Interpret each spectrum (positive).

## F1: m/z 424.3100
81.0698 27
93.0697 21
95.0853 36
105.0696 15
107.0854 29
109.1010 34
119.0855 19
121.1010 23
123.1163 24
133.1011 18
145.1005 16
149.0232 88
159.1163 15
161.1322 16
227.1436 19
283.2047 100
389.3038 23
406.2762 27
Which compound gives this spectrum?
Low-mass fragments fit 161.1322 C12H17+, 123.1163 C9H15+, 119.0855 C9H11+, 109.1010 C8H13+, 107.0854 C8H11+, 105.0696 C8H9+, 95.0853 C7H11+, 93.0697 C7H9+, 81.0698 C6H9+. It comes off at 11.0 min.

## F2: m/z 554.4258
81.0699 18 C6H9+
83.0853 20 C6H11+
85.1012 100 C6H13+
89.0597 18 C4H9O2+
95.0854 27 C7H11+
97.1012 20 C7H13+
103.0388 37 C4H7O3+
107.0853 20 C8H11+
109.1011 24 C8H13+
117.0543 25 C5H9O3+
117.0908 75 C6H13O2+
133.1010 18
141.1637 17 C10H21+
255.2315 23 C16H31O2+
447.3450 17
504.3678 22
522.3784 82
536.3950 38
Identity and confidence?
Ion C28H60NO9+, likely [M+NH4]+ of C28H56O9; structure open. It comes off at 11.1 min.

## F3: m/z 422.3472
81.0699 11 C6H9+
93.0698 10 C7H9+
95.0854 13 C7H11+
107.0853 8 C8H11+
109.1009 10 C8H13+
119.0853 8 C9H11+
121.1010 10
127.1115 73 C8H15O+
133.1008 8
135.1164 7 C10H15+
147.1165 9 C11H15+
149.1323 7 C11H17+
207.1375 7 C13H19O2+
217.1949 13 C16H25+
259.2048 10
277.2154 100
294.2418 29
309.2413 71 C19H33O3+
What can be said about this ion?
Ion C22H48NO6+, likely [M+NH4]+ of C22H44O6; structure open. A better scan would help confirm this. It comes off at 11.1 min.
Possible structures for C22H44O6 [M+NH4]+ (probability): 2-[2-[2-(2-dodecoxyethoxy)ethoxy]ethoxy]ethyl acetate, CCCCCCCCCCCCOCCOCCOCCOCCOC(C)=O 17%; methyl 3-[2-[2-(2-dodecoxyethoxy)ethoxy]ethoxy]propanoate, CCCCCCCCCCCCOCCOCCOCCOCCC(=O)OC 10%; other 73%

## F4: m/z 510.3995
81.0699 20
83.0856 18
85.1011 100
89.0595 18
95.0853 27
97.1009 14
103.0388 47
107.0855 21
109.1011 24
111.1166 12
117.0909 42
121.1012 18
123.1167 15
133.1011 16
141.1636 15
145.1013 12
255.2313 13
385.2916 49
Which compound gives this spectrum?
Low-mass fragments fit 141.1636 C10H21+, 123.1167 C9H15+, 117.0909 C6H13O2+, 111.1166 C8H15+, 109.1011 C8H13+, 107.0855 C8H11+, 103.0388 C4H7O3+, 97.1009 C7H13+, 95.0853 C7H11+, 89.0595 C4H9O2+, 85.1011 C6H13+, 83.0856 C6H11+, 81.0699 C6H9+. Often a marker: 89.0595 (polyethylene glycol unit); isomers are possible. It comes off at 11.1 min.

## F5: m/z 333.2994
81.0699 4 C6H9+
83.0855 9 C6H11+
85.1011 100 C6H13+
89.0596 45
95.0854 6 C7H11+
97.1010 6 C7H13+
99.1166 7 C7H15+
107.0853 4 C8H11+
109.1010 4 C8H13+
117.0908 22 C6H13O2+
121.1009 4
123.1166 6 C9H15+
133.0856 8
141.1635 6 C10H21+
145.1010 6
151.0963 17 C6H15O4+
193.1428 4 C9H21O4+
201.1633 13
Best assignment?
Tentatively 2-[2-(2-tridecoxyethoxy)ethoxy]ethanol, CCCCCCCCCCCCCOCCOCCOCCO or a related isomer (C19H40O4, [M+H]+). It comes off at 11.1 min.
Possible structures for C19H40O4 [M+H]+ (probability): 1-[1-(1-decoxypropan-2-yloxy)propan-2-yloxy]propan-2-ol, CCCCCCCCCCOCC(C)OCC(C)OCC(C)O 26%; 2-[2-(2-tridecoxyethoxy)ethoxy]ethanol, CCCCCCCCCCCCCOCCOCCOCCO 11%; CC(CO)OCC(C)OCC(C)OC(C)(C)C(C)CC(C)(C)C 3%; other 60%

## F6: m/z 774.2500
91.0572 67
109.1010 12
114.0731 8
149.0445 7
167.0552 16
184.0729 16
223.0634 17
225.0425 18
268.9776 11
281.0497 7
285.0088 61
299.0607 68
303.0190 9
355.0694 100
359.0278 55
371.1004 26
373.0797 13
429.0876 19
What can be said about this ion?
Likely siloxane background ion. It comes off at 11.1 min.

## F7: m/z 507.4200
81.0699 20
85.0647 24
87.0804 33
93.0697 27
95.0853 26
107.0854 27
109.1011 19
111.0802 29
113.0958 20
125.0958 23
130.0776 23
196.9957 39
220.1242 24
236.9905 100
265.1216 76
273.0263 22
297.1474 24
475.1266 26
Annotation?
Low-mass fragments fit 125.0958 C8H13O+, 113.0958 C7H13O+, 111.0802 C7H11O+, 109.1011 C8H13+, 107.0854 C8H11+, 95.0853 C7H11+, 93.0697 C7H9+, 87.0804 C5H11O+, 85.0647 C5H9O+, 81.0699 C6H9+. It comes off at 11.1 min.

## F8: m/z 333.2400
81.0699 62 C6H9+
85.1012 88 C6H13+
89.0596 67
91.0540 48 C7H7+
93.0695 35 C7H9+
95.0854 100 C7H11+
105.0697 36 C8H9+
107.0853 56 C8H11+
109.1009 74 C8H13+
121.1009 60
123.1164 57 C9H15+
135.1168 41 C10H15+
145.1009 51
147.1162 38 C11H15+
149.1323 45 C11H17+
201.1633 92 C15H21+
315.2309 50 C21H31O2+
315.2673 43
Identity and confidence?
Tentative composition C21H33O3+. It comes off at 11.1 min.

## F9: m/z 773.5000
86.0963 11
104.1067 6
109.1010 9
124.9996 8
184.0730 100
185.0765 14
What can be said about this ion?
Low-mass fragments fit 109.1010 C8H13+, 104.1067 C5H14NO+, 86.0963 C5H12N+. It comes off at 11.1 min.

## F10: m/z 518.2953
95.0856 4 C7H11+
145.1221 100 C8H17O2+
201.1117 81 C10H17O4+
301.1636 78 C15H25O6+
401.2157 6 C20H33O8+
518.2924 7 C25H44NO10+ precursor
Annotation?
Tentative composition C25H44NO10+. It comes off at 11.1 min.
Possible structures for C25H40O10 [M+NH4]+ (probability): CC(C)C1OC(=O)C(C(C)C)OC(=O)C(C(C)C)OC(=O)C(C(C)C)OC(=O)C(C(C)C)OC1=O (in silico) 16%; other 84%

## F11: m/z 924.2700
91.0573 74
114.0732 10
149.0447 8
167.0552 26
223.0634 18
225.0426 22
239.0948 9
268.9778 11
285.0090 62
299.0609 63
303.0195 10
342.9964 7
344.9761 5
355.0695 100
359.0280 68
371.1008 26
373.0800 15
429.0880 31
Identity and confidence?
Likely siloxane background ion. It comes off at 11.2 min.

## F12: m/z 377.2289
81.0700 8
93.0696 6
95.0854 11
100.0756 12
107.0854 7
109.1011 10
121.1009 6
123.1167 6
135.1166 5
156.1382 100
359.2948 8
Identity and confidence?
Tentative composition C20H34NaO5+. Another ion of the same compound would help confirm this. Some main peaks are unassigned, so the spectrum may be mixed. It comes off at 11.2 min.

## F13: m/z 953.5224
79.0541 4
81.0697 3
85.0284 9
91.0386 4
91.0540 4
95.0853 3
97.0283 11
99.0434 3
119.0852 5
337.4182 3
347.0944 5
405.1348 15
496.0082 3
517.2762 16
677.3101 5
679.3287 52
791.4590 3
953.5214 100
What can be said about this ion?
Low-mass fragments fit 119.0852 C9H11+, 99.0434 C5H7O2+, 97.0283 C5H5O2+, 95.0853 C7H11+, 91.0540 C7H7+, 91.0386 C3H7O3+, 85.0284 C4H5O2+, 81.0697 C6H9+, 79.0541 C6H7+. It comes off at 11.2 min.

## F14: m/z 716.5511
83.0855 6 C6H11+
85.1011 16 C6H13+
87.0440 11 C4H7O2+
89.0596 100 C4H9O2+
95.0852 5 C7H11+
97.1011 6 C7H13+
111.1167 5 C8H15+
117.0907 10 C6H13O2+
121.1009 4
133.0857 55
177.1119 18 C8H17O4+
285.2786 7 C18H37O2+
575.5034 8
699.5250 5 C36H75O12+
716.5546 8 C36H78NO12+ precursor
What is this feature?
Tentatively CCCCCCCCCCCCCCOCCOCCOCCOCCOCCOCCOCCOCCOCCOCCOCCO or a related isomer (C36H74O12, [M+NH4]+). Likely class: Organooxygen compounds. It comes off at 11.2 min.
Possible structures for C36H74O12 [M+NH4]+ (probability): CCCCCCCCCCCCCCOCCOCCOCCOCCOCCOCCOCCOCCOCCOCCOCCO 69%; other 31%

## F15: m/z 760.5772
79.0544 14 C6H7+
81.0699 21 C6H9+
83.0854 18 C6H11+
89.0597 38 C4H9O2+
91.0539 24 C7H7+
93.0698 19 C7H9+
95.0851 25 C7H11+
105.0695 17 C8H9+
107.0853 19 C8H11+
109.1009 22 C8H13+
119.0855 17 C9H11+
121.1011 13
133.0858 15
145.1008 12
161.1322 16 C12H17+
184.0727 24 C9H12O4+•
313.2719 25
571.4707 100
What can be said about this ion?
Ion C38H82NO13+, likely [M+NH4]+ of C38H78O13; structure open. Likely class: Organooxygen compounds. A better scan would help confirm this. It comes off at 11.2 min.
Possible structures for C38H78O13 [M+NH4]+ (probability): CCCCCCCCCCCCCCOCCOCCOCCOCCOCCOCCOCCOCCOCCOCCOCCOCCO 30%; other 70%
